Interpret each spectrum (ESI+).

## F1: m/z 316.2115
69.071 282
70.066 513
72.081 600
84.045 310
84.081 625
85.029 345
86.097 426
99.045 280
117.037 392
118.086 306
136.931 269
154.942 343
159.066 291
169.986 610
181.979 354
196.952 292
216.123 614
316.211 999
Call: By mass alone: 86.097 C5H12N+, 85.029 C4H5O2+, 84.081 C5H10N+, 72.081 C4H10N+, 70.066 C4H8N+. Commonly read as 84.081 (lysine or pipecolate immonium), 70.066 (proline immonium), though other structures fit. No confident formula. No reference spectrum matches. Retention time: 1.1 min.

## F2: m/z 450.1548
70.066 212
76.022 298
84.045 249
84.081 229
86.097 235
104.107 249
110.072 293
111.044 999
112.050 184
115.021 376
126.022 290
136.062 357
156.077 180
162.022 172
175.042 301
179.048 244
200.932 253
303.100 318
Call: By mass alone: 111.044 C6H7O2+, 104.107 C5H14NO+, 86.097 C5H12N+, 84.081 C5H10N+, 84.045 C4H6NO+. Commonly read as 104.107 (choline), 86.097 (leucine or isoleucine immonium), 84.081 (lysine or pipecolate immonium), though other structures fit. Candidate ion formulas, none certain: C18H24N7O5S+, score 0.09. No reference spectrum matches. Retention time: 0.8 min.

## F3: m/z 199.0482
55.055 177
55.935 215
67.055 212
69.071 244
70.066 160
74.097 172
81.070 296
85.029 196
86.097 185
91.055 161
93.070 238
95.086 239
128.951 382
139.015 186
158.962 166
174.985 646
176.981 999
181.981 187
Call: By mass alone: 91.055 C7H7+, 67.055 C5H7+. Commonly read as 91.055 (benzyl or tropylium), though other structures fit. No confident formula. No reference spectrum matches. Retention time: 1.0 min.

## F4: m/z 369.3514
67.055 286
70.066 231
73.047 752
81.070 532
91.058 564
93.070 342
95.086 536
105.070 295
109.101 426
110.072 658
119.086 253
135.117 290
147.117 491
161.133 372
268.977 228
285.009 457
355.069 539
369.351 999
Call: By mass alone: 147.117 C11H15+, 110.072 C5H8N3+, 109.101 C8H13+, 95.086 C7H11+, 81.070 C6H9+. Commonly read as 110.072 (histidine immonium), though other structures fit. No confident formula. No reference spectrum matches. Retention time: 1.2 min.

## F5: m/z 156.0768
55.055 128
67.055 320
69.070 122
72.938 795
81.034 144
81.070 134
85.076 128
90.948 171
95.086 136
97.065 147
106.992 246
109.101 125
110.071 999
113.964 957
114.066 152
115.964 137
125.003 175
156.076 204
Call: Neutral losses: C2H2O to 114.066, CH2O2 to 110.071. Best structure, with high confidence: histidine, NC(Cc1c[nH]cn1)C(=O)O (C6H9N3O2, [M+H]+). Much of the strong signal is not assigned to this ion. Retention time: 0.9 min.

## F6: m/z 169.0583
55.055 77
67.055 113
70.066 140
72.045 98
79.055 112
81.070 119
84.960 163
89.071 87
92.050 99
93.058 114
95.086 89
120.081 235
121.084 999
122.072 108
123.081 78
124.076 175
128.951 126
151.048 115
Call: Neutral losses: H2O to 151.048. The ion is C5H10N2NaO3+. This ion alone may not settle the call. Much of the strong signal is not assigned to this ion. Retention time: 0.8 min.

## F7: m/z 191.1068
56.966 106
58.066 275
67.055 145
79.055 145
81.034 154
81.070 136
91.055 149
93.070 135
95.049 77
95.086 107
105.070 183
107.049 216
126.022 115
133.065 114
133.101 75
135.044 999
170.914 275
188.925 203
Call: Neutral losses: C4H8 to 135.044. Ion C12H15O2+, likely [M+H]+ of C12H14O2; structure open. Retention time: 1.2 min.

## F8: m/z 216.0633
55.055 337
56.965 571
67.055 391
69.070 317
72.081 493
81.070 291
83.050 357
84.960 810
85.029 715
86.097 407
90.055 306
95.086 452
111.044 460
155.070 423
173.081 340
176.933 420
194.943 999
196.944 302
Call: Best ion formula, uncertain: C5H15NO6P+. This spectrum alone may not be enough to confirm it. Retention time: 1.2 min.

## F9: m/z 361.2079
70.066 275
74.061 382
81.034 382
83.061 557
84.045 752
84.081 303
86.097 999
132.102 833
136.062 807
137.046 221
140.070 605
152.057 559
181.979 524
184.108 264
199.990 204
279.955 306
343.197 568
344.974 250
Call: By mass alone: 86.097 C5H12N+, 84.045 C4H6NO+, 83.061 C4H7N2+, 81.034 C5H5O+, 74.061 C3H8NO+. Commonly read as 84.045 (glutamate or glutamine fragment), though other structures fit. No confident formula. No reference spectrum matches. Retention time: 1.1 min.

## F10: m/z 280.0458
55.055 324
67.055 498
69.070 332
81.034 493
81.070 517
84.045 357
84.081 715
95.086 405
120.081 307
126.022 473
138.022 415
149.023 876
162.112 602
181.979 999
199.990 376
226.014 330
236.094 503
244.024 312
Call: Best ion formula, uncertain: C13H14NO2S2+. This spectrum alone may not be enough to confirm it. Retention time: 0.8 min.

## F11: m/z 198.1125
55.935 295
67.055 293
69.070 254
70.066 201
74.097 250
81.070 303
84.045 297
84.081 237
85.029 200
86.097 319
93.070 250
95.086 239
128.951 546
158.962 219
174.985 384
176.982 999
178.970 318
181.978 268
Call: Neutral losses: C5H7NO3 to 69.070. Best ion formula, uncertain: C10H16NO3+. This scan alone may not settle the call. Retention time: 0.9 min.

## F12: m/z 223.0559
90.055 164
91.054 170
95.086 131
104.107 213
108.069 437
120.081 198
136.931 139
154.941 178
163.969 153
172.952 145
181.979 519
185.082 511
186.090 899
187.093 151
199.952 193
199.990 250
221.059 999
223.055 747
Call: By mass alone: 91.054 C7H7+, 90.055 C3H8NO2+. Commonly read as 91.054 (benzyl or tropylium), though other structures fit. No confident formula. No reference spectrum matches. Retention time: 0.8 min.

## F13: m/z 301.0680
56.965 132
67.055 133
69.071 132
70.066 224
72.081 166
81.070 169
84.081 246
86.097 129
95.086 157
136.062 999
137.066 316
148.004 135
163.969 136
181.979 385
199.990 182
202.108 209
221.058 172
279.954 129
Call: By mass alone: 95.086 C7H11+, 84.081 C5H10N+, 81.070 C6H9+, 72.081 C4H10N+, 70.066 C4H8N+. Commonly read as 84.081 (lysine or pipecolate immonium), 70.066 (proline immonium), though other structures fit. No confident formula. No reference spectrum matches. Retention time: 1.2 min.

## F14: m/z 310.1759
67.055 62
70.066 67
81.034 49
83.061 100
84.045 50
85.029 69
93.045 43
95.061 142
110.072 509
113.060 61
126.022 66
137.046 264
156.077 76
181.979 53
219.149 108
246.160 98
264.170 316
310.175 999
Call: Neutral losses: CH2O2 + H2O to 246.160. Best ion formula, uncertain: C15H24N3O4+. Retention time: 0.8 min.

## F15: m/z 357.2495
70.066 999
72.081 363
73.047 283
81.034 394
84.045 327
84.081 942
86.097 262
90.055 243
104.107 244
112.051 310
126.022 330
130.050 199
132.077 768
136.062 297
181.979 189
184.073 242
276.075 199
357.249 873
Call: Best ion formula, uncertain: C17H33N4O4+. This spectrum alone may not be enough to confirm it. Retention time: 0.8 min.

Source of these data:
Sample origin: Mus musculus
Acquired on: Q Exactive
Latitude and longitude as deposited: 35.19 N, 97.44 W
Extract: methanol-water (1:1)
Material: heart slices
Method: C8 column, positive mode, Q Exactive
Project: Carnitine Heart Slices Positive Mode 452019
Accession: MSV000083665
